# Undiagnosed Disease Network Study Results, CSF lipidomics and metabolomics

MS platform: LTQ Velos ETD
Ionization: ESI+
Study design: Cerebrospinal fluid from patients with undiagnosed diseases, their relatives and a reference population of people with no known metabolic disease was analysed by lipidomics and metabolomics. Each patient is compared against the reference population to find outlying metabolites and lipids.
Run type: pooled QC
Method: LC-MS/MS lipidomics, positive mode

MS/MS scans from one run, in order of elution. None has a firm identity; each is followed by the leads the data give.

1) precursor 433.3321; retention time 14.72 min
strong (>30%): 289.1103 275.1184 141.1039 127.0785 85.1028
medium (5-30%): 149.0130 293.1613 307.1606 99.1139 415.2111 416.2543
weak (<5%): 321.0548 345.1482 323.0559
Best ion formula, uncertain: C27H45O4+. This scan alone may not settle the call. Some main peaks are unassigned, so the spectrum may be mixed.

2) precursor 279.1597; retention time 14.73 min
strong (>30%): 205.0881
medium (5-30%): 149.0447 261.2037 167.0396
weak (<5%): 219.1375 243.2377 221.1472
The ion is C16H23O4+. This scan alone may not settle the call. Some main peaks are unassigned, so the spectrum may be mixed.

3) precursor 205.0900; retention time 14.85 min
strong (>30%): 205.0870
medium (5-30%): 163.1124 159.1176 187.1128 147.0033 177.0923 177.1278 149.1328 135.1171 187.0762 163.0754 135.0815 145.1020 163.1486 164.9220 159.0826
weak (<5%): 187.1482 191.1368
Unknown.

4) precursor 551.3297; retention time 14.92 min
strong (>30%): 439.2048 [C26H32O4P+]
medium (5-30%): 383.1422 [C22H24O4P+] 495.2677 [C30H40O4P+]
weak (<5%): 327.0790
[M+H]+ of C34H47O4P; best candidate, uncertain: bis(2,4-ditert-butylphenyl) phenyl phosphate, CC(C)(C)c1ccc(OP(=O)(Oc2ccccc2)Oc2ccc(C(C)(C)C)cc2C(C)(C)C)c(C(C)(C)C)c1. Class: Organic phosphoric acids and derivatives. Estimated probability 0.55.
Structure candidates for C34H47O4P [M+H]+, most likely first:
  55% bis(2,4-ditert-butylphenyl) phenyl phosphate, CC(C)(C)c1ccc(OP(=O)(Oc2ccccc2)Oc2ccc(C(C)(C)C)cc2C(C)(C)C)c(C(C)(C)C)c1
  45% none of these

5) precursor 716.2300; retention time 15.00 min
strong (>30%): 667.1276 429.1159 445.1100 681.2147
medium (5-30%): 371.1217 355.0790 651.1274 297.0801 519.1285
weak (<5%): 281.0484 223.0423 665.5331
Likely siloxane background ion. This scan alone may not settle the call. Estimated probability 0.93.

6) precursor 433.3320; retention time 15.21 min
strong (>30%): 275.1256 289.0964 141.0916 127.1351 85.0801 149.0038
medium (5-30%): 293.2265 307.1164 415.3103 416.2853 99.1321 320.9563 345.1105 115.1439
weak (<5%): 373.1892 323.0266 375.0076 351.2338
Best ion formula, uncertain: C27H45O4+. This scan alone may not settle the call. Some main peaks are unassigned, so the spectrum may be mixed.

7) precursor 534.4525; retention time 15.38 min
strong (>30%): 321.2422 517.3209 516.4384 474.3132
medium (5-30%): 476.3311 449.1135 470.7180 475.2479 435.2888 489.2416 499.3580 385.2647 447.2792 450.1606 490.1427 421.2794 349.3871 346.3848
Best ion formula, uncertain: C33H60NO4+.

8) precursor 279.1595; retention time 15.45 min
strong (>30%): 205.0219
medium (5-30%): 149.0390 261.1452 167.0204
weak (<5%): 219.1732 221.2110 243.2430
The ion is C16H23O4+. This scan alone may not settle the call. Some main peaks are unassigned, so the spectrum may be mixed.

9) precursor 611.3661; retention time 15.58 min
strong (>30%): 499.2415 [C32H36O3P+]
medium (5-30%): 555.3043 [C36H44O3P+] 443.1792 [C28H28O3P+]
Best ion formula, uncertain: C40H52O3P+. Estimated probability 0.66.
Structure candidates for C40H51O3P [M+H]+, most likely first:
  10% CC(C)(C)c1ccc(OP(Oc2ccc(-c3ccccc3)cc2)Oc2ccc(C(C)(C)C)cc2C(C)(C)C)c(C(C)(C)C)c1 (in silico)
  90% none of these

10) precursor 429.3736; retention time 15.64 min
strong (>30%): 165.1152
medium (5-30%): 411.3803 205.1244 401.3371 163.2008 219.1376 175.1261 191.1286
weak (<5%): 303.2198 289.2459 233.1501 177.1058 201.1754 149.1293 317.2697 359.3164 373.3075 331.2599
The ion is C29H49O2+. This scan alone may not settle the call. Some main peaks are unassigned, so the spectrum may be mixed.

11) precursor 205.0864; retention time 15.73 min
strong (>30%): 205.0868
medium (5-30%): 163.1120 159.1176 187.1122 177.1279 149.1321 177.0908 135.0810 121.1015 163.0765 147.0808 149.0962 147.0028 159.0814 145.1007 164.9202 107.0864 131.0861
Best ion formula, uncertain: C12H13O3+. This scan alone may not settle the call.

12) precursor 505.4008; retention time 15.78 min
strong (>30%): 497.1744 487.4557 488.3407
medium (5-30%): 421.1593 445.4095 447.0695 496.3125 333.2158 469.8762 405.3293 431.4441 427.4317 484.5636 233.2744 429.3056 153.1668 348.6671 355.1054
Best ion formula, uncertain: C30H53N2O4+. This scan alone may not settle the call.

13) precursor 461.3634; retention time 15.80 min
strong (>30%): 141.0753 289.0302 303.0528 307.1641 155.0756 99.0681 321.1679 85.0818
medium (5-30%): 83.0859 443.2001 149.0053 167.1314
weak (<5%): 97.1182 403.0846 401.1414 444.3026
Best ion formula, uncertain: C29H49O4+. This scan alone may not settle the call. Some main peaks are unassigned, so the spectrum may be mixed.

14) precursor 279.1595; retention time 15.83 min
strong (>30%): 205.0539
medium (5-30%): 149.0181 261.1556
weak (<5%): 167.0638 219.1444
The ion is C16H23O4+. This scan alone may not settle the call. Some main peaks are unassigned, so the spectrum may be mixed.

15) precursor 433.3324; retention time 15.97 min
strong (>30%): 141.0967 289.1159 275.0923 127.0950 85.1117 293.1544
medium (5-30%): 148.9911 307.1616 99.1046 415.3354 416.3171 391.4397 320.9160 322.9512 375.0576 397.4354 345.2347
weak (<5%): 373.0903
Best ion formula, uncertain: C27H45O4+. This scan alone may not settle the call. Some main peaks are unassigned, so the spectrum may be mixed.

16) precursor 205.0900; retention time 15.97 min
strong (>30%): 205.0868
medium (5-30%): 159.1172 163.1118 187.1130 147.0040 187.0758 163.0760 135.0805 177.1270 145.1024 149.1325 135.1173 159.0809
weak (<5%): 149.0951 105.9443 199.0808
No confident match or formula.

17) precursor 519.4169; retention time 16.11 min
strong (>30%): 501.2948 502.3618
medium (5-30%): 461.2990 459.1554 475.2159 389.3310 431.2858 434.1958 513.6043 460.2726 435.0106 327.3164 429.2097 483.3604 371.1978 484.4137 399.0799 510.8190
Best ion formula, uncertain: C31H55N2O4+. This scan alone may not settle the call.

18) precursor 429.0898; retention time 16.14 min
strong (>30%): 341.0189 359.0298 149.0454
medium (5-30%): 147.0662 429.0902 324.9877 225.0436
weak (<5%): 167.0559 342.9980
Likely siloxane background ion. Estimated probability 0.95.

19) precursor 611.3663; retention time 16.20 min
strong (>30%): 499.2412 [C32H36O3P+]
medium (5-30%): 555.3039 [C36H44O3P+] 443.1789 [C28H28O3P+]
weak (<5%): 611.3676 [C40H52O3P+ precursor]
Best ion formula, uncertain: C40H52O3P+. Class: Benzene and substituted derivatives. Estimated probability 0.66.
Structure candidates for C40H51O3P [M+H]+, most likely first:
  10% CC(C)(C)c1ccc(OP(Oc2ccc(-c3ccccc3)cc2)Oc2ccc(C(C)(C)C)cc2C(C)(C)C)c(C(C)(C)C)c1 (in silico)
  90% none of these

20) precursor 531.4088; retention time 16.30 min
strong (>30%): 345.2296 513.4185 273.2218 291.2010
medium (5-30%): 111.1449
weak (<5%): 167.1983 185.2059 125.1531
The ion is C30H59O5S+. This scan alone may not settle the call. Some main peaks are unassigned, so the spectrum may be mixed.

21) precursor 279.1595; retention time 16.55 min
strong (>30%): 205.0876 [C12H13O3+]
medium (5-30%): 149.0410 261.2580 167.0522
weak (<5%): 219.2253 221.2410
Best ion formula, uncertain: C16H23O4+. Estimated probability 0.83.

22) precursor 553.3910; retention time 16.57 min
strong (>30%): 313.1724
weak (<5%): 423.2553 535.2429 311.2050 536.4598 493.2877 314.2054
Best ion formula, uncertain: C30H58NaO5S+. Another ion of the same compound would help confirm this. Some main peaks are unassigned, so the spectrum may be mixed.

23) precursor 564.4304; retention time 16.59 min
strong (>30%): 120.9958 [C3H5O3S+]
medium (5-30%): 102.9850 [C3H3O2S+] 193.0173 [C6H9O5S+]
weak (<5%): 97.1012 111.1171
C30H62NO6S+; most likely C30H58O6S as [M+NH4]+. No structure assigned. Estimated probability 0.83.
Structure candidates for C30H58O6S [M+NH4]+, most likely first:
  46% Propanoic acid, 3,3'-sulfonylbis-, didodecyl ester, CCCCCCCCCCCCOC(=O)CCS(=O)(=O)CCC(=O)OCCCCCCCCCCCC
  54% none of these

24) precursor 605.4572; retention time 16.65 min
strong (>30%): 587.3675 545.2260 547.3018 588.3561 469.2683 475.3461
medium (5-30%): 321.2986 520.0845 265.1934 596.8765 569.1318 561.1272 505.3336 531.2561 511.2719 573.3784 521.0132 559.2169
Best ion formula, uncertain: C32H65N2O6S+. Another ion of the same compound would help confirm this.

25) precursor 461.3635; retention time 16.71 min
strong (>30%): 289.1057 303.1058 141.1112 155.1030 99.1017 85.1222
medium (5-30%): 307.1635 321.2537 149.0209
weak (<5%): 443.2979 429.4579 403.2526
The ion is C29H49O4+. This scan alone may not settle the call. Some main peaks are unassigned, so the spectrum may be mixed.
